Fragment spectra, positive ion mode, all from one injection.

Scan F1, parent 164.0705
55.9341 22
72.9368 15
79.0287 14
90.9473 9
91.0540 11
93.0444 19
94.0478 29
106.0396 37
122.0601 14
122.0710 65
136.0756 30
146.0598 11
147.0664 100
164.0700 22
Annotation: Ion formula probably C9H10NO2+. tR 1.2 min.

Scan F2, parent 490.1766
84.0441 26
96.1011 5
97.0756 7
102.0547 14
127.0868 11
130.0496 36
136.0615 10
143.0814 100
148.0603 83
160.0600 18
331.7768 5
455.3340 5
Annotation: Fragments with one fitting formula: 160.0600 C6H10NO4+, 148.0603 C5H10NO4+, 143.0814 C6H11N2O2+, 136.0615 C5H6N5+, 130.0496 C5H8NO3+, 127.0868 C6H11N2O+, 102.0547 C4H8NO2+, 97.0756 C5H9N2+, 84.0441 C4H6NO+. Ranked ion formulas (unconfirmed): C30H24N3O4+ 0.10. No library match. tR 0.8 min.

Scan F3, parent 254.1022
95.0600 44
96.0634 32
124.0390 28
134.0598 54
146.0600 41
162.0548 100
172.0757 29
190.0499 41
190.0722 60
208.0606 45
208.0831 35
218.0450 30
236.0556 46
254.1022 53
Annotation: Ion formula probably C12H16NO5+. Confidence 0.86. tR 1.1 min.
Peak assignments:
  m/z 254.1022 C12H16NO5+ (precursor)
  m/z 208.0606 C10H10NO4+ (C2H6O lost)
  m/z 190.0499 C10H8NO3+ (C2H8O2 lost)
  m/z 172.0757 C11H10NO+ (CH6O4 lost)
  m/z 162.0548 C9H8NO2+ (C3H8O3 lost)
  m/z 146.0600 C9H8NO+
  m/z 134.0598 C8H8NO+
  m/z 124.0390 C6H6NO2+

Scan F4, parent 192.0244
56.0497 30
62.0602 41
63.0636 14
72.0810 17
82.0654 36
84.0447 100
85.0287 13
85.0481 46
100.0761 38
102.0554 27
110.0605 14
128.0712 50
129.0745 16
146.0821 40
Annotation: No confident formula. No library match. tR 0.8 min.

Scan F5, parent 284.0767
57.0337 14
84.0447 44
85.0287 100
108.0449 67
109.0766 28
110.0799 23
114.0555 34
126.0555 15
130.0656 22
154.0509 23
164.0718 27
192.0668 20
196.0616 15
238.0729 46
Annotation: Ion formula probably C12H14NO7+. Another ion of the same compound would help confirm this. Confidence 0.83. tR 0.9 min.
Peak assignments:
  m/z 130.0656 C9H8N+
  m/z 126.0555 C6H8NO2+
  m/z 114.0555 C5H8NO2+
  m/z 108.0449 C6H6NO+
  m/z 85.0287 C4H5O2+
  m/z 84.0447 C4H6NO+
  m/z 57.0337 C3H5O+

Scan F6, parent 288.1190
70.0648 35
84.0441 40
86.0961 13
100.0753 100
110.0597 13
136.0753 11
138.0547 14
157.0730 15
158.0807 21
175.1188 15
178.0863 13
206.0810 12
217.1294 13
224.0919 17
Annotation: Ion formula probably C11H18N3O6+. Confidence 0.57. tR 1.1 min.
Peak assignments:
  m/z 178.0863 C10H12NO2+
  m/z 158.0807 C7H12NO3+
  m/z 138.0547 C7H8NO2+
  m/z 136.0753 C8H10NO+
  m/z 110.0597 C6H8NO+
  m/z 100.0753 C5H10NO+
  m/z 86.0961 C5H12N+
  m/z 84.0441 C4H6NO+
  m/z 70.0648 C4H8N+

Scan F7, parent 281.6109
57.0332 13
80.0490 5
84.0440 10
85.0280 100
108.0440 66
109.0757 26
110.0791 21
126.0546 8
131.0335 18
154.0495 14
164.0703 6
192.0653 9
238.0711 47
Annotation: Fragments with one fitting formula: 57.0332 C3H5O+. No confident formula. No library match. tR 1.2 min.

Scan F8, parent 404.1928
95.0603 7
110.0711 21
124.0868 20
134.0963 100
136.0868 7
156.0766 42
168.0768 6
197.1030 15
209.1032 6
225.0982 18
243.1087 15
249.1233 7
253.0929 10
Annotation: Tentatively CNC(Cc1ccccc1)C(=O)NC(CNC(Cc1c[nH]cn1)C(=O)O)C(=O)O or a related isomer (C19H25N5O5, [M+H]+). Likely class: Carboxylic acids and derivatives. Confidence 0.68. tR 0.9 min.
Possible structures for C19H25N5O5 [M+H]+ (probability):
  CNC(Cc1ccccc1)C(=O)NC(CNC(Cc1c[nH]cn1)C(=O)O)C(=O)O: 0.68
  none of these: 0.32
Peak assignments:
  m/z 253.0929 C10H13N4O4+
  m/z 249.1233 C13H17N2O3+
  m/z 243.1087 C9H15N4O4+
  m/z 225.0982 C9H13N4O3+
  m/z 209.1032 C9H13N4O2+
  m/z 197.1030 C8H13N4O2+
  m/z 168.0768 C7H10N3O2+
  m/z 156.0766 C6H10N3O2+
  m/z 136.0868 C7H10N3+
  m/z 134.0963 C9H12N+
  m/z 124.0868 C6H10N3+
  m/z 110.0711 C5H8N3+
  m/z 95.0603 C5H7N2+

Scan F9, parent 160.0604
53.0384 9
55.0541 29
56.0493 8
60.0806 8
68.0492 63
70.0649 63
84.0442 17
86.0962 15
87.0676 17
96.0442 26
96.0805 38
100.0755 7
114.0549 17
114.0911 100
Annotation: Likely formula C6H9NO4 ([M+H]+, ion C6H10NO4+). Confidence 0.95. tR 0.9 min.
Possible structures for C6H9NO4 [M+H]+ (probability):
  2-aminohex-3-enedioic acid, NC(C=CCC(=O)O)C(=O)O: 0.13
  4-methylene-glutamic acid, C=C(CC(N)C(=O)O)C(=O)O: 0.04
  none of these: 0.83
Peak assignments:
  m/z 114.0549 C5H8NO2+ (CH2O2 lost)
  m/z 96.0442 C5H6NO+ (CH2O2 + H2O lost)
  m/z 84.0442 C4H6NO+ (C2H4O3 lost)
  m/z 70.0649 C4H8N+ (C2H2O4 lost)
  m/z 68.0492 C4H6N+ (C2H4O4 lost)
  m/z 60.0806 C3H10N+ (C3O4 lost)
  m/z 56.0493 C3H6N+
  m/z 55.0541 C4H7+
  m/z 53.0384 C4H5+

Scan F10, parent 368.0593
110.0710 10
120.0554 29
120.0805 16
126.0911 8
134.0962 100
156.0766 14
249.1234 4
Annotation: Ion formula probably C13H15NNaO10+. Another ion of the same compound would help confirm this. Confidence 0.67. tR 1.2 min.
Peak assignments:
  m/z 134.0962 C9H12N+
  m/z 126.0911 C7H12NO+
  m/z 120.0805 C8H10N+

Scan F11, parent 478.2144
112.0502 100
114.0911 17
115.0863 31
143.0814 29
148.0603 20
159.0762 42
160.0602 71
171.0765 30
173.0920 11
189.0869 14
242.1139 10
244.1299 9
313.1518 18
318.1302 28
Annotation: Likely formula C18H31N5O10 ([M+H]+, ion C18H32N5O10+). Confidence 0.80. tR 0.8 min.
Peak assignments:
  m/z 318.1302 C14H22O8+•
  m/z 242.1139 C10H16N3O4+
  m/z 189.0869 C7H13N2O4+
  m/z 173.0920 C7H13N2O3+
  m/z 171.0765 C7H11N2O3+
  m/z 160.0602 C6H10NO4+
  m/z 159.0762 C6H11N2O3+
  m/z 148.0603 C5H10NO4+
  m/z 143.0814 C6H11N2O2+
  m/z 115.0863 C5H11N2O+
  m/z 114.0911 C6H12NO+
  m/z 112.0502 C4H6N3O+

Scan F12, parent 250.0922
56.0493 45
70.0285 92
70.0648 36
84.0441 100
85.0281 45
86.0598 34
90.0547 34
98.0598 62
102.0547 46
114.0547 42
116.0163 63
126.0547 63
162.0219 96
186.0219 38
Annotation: Tentatively CC(O)C(NC(CCC(=O)O)C(=O)O)C(=O)O or a related isomer (C9H15NO7, [M+H]+). Confidence 0.50. tR 0.9 min.
Possible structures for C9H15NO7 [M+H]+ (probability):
  CC(O)C(NC(CCC(=O)O)C(=O)O)C(=O)O: 0.27
  CC(N=CC1(O)OCC(O)C(O)C1O)C(=O)O: 0.04
  none of these: 0.69
Peak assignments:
  m/z 126.0547 C6H8NO2+
  m/z 114.0547 C5H8NO2+
  m/z 102.0547 C4H8NO2+
  m/z 98.0598 C5H8NO+
  m/z 90.0547 C3H8NO2+
  m/z 86.0598 C4H8NO+
  m/z 85.0281 C4H5O2+
  m/z 84.0441 C4H6NO+
  m/z 70.0648 C4H8N+
  m/z 70.0285 C3H4NO+
  m/z 56.0493 C3H6N+

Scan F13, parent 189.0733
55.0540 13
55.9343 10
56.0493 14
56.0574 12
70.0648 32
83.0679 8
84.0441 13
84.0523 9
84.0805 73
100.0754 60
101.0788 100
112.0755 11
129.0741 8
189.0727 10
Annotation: Fragments with one fitting formula: 112.0755 C6H10NO+, 84.0805 C5H10N+, 84.0441 C4H6NO+, 70.0648 C4H8N+, 56.0493 C3H6N+. No confident formula. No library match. tR 1.0 min.

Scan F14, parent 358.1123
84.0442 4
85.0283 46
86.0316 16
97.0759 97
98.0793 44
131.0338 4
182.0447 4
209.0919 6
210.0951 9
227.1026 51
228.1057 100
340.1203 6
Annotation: Fragments with one fitting formula: 97.0759 C5H9N2+, 85.0283 C4H5O2+. No confident formula. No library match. tR 1.2 min.

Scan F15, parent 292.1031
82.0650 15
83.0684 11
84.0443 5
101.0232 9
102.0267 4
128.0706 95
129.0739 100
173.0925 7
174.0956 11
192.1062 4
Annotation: The ion is C11H18NO8+. This scan alone may not settle the call. tR 0.8 min.

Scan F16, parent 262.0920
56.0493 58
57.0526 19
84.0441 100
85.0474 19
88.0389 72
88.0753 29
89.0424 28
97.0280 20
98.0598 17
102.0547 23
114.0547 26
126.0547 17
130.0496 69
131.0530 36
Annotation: Ion formula probably C10H16NO7+. Confidence 0.87. tR 0.9 min.
Possible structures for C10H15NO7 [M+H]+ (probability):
  2-amino-5-(4-carboxybutanoyloxy)-5-oxopentanoic acid, NC(CCC(=O)OC(=O)CCCC(=O)O)C(=O)O: 0.10
  none of these: 0.90
Peak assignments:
  m/z 130.0496 C5H8NO3+
  m/z 126.0547 C6H8NO2+
  m/z 114.0547 C5H8NO2+
  m/z 102.0547 C4H8NO2+
  m/z 98.0598 C5H8NO+
  m/z 97.0280 C5H5O2+
  m/z 88.0753 C4H10NO+
  m/z 88.0389 C3H6NO2+
  m/z 84.0441 C4H6NO+
  m/z 56.0493 C3H6N+

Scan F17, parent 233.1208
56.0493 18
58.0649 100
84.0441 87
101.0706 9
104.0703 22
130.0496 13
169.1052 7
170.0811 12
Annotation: Ion formula probably C10H18NO5+. What was isolated is the M+1 isotope of that ion. Confidence 0.80. tR 1.2 min.

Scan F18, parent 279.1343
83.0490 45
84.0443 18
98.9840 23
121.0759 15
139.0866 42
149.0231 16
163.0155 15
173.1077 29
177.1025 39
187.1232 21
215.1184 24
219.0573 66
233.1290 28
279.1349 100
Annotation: Ion formula probably C14H19N2O4+. Confidence 0.63. tR 0.9 min.
Peak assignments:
  m/z 279.1349 C14H19N2O4+ (precursor)
  m/z 215.1184 C13H15N2O+ (CH2O2 + H2O lost)
  m/z 187.1232 C12H15N2+ (C2H4O4 lost)
  m/z 177.1025 C10H13N2O+
  m/z 173.1077 C11H13N2+
  m/z 149.0231 C8H5O3+
  m/z 139.0866 C7H11N2O+
  m/z 121.0759 C7H9N2+
  m/z 84.0443 C4H6NO+
  m/z 83.0490 C5H7O+

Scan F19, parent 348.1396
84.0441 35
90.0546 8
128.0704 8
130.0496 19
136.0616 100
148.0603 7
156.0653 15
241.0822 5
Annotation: Ion formula probably C13H22N3O8+. tR 1.1 min.

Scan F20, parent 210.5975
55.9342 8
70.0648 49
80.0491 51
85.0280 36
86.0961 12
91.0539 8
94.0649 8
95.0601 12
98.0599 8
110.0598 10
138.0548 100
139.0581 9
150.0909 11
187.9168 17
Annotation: No confident formula. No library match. tR 1.1 min.

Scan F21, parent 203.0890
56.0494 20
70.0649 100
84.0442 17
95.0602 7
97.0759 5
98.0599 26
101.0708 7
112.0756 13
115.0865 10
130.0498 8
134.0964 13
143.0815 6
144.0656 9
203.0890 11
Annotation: Fragments with one fitting formula: 144.0656 C6H10NO3+, 143.0815 C6H11N2O2+, 130.0498 C5H8NO3+, 112.0756 C6H10NO+, 101.0708 C4H9N2O+, 98.0599 C5H8NO+, 95.0602 C5H7N2+, 84.0442 C4H6NO+, 70.0649 C4H8N+, 56.0494 C3H6N+. No confident formula. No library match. tR 1.2 min.

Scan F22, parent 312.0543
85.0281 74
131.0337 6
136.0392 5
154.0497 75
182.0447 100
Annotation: Ranked ion formulas (unconfirmed): C13H14NO6S+ 0.59. Top candidate: [M+H]+ of C13H13NO6S. If C13H14NO6S+: fragments: 182.0447 C8H8NO4+, 154.0497 C7H8NO3+, 136.0392 C7H6NO2+, 131.0337 C5H7O4+, 85.0281 C4H5O2+. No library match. tR 1.0 min.

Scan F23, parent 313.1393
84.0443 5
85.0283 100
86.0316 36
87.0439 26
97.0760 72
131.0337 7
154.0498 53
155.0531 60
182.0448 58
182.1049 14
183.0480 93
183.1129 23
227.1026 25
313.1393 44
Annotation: Ion formula probably C14H21N2O6+. Confidence 0.63. tR 0.9 min.
Peak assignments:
  m/z 313.1393 C14H21N2O6+ (precursor)
  m/z 227.1026 C10H15N2O4+ (C4H6O2 lost)
  m/z 183.1129 C9H15N2O2+
  m/z 182.1049 C9H14N2O2+•
  m/z 182.0448 C8H8NO4+
  m/z 154.0498 C7H8NO3+
  m/z 131.0337 C5H7O4+
  m/z 97.0760 C5H9N2+
  m/z 87.0439 C4H7O2+
  m/z 85.0283 C4H5O2+
  m/z 84.0443 C4H6NO+

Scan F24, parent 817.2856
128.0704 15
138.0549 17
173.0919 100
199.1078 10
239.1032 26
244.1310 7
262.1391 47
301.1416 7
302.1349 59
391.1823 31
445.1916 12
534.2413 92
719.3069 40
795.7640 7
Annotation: Mass differences fit H3PO4 to 719.3069. Fragments with one fitting formula: 173.0919 C7H13N2O3+, 138.0549 C7H8NO2+, 128.0704 C6H10NO2+. No confident formula. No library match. tR 1.2 min.

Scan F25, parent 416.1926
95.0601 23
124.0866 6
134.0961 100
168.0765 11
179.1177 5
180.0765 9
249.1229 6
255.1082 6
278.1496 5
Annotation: Ion formula probably C20H26N5O5+. Confidence 0.68. tR 1.1 min.
Peak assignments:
  m/z 278.1496 C14H20N3O3+
  m/z 255.1082 C10H15N4O4+
  m/z 249.1229 C13H17N2O3+
  m/z 180.0765 C8H10N3O2+
  m/z 179.1177 C10H15N2O+
  m/z 168.0765 C7H10N3O2+
  m/z 134.0961 C9H12N+
  m/z 124.0866 C6H10N3+
  m/z 95.0601 C5H7N2+

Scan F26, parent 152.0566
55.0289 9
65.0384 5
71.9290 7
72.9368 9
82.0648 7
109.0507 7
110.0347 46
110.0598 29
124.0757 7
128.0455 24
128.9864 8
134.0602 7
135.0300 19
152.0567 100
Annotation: The ion is C5H6N5O+. tR 1.1 min.

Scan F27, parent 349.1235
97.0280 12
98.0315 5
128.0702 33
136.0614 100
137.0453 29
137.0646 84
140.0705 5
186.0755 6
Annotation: The ion is C13H21N2O9+. This scan alone may not settle the call. tR 1.1 min.

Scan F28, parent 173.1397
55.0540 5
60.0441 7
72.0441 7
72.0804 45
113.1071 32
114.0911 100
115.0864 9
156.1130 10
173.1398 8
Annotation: [M+H]+ of C7H16N4O, probably Acetylagmatine, CC(=O)NCCCCNC(=N)N. Likely class: Carboxylic acids and derivatives. Confidence 0.79. tR 0.9 min.
Possible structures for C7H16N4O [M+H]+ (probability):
  Acetylagmatine, CC(=O)NCCCCNC(=N)N: 0.79
  none of these: 0.21
Peak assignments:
  m/z 173.1398 C7H17N4O+ (precursor)
  m/z 156.1130 C7H14N3O+ (NH3 lost)
  m/z 115.0864 C5H11N2O+ (C2H6N2 lost)
  m/z 114.0911 C6H12NO+ (piece *CCCCNC(C)=O)
  m/z 113.1071 C6H13N2+ (CH4N2O lost)
  m/z 72.0804 C4H10N+
  m/z 72.0441 C3H6NO+
  m/z 60.0441 C2H6NO+
  m/z 55.0540 C4H7+

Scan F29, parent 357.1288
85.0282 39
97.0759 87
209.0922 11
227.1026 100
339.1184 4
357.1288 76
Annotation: Ion formula probably C15H21N2O8+. Another ion of the same compound would help confirm this. Confidence 0.54. tR 0.9 min.
Peak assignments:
  m/z 357.1288 C15H21N2O8+ (precursor)
  m/z 339.1184 C15H19N2O7+ (H2O lost)
  m/z 227.1026 C10H15N2O4+
  m/z 209.0922 C10H13N2O3+
  m/z 97.0759 C5H9N2+
  m/z 85.0282 C4H5O2+

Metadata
Sample origin: Amycolatopsis japonicum
Mass spectrometer: Orbitrap ID-X
Study design: Spatial metabolomics of Amycolatopsis japonicum on agar plates interacting with different soil bacterial strains. The design compares a strain with a deletion of the EDDS biosynthesis gene with a strain of Sp44 as interaction partners, sampled at several positions on the plate.
Preparation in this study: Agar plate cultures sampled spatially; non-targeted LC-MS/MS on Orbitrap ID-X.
Setting: agar plate
Genotype: EDDS gene deletion mutant
Project: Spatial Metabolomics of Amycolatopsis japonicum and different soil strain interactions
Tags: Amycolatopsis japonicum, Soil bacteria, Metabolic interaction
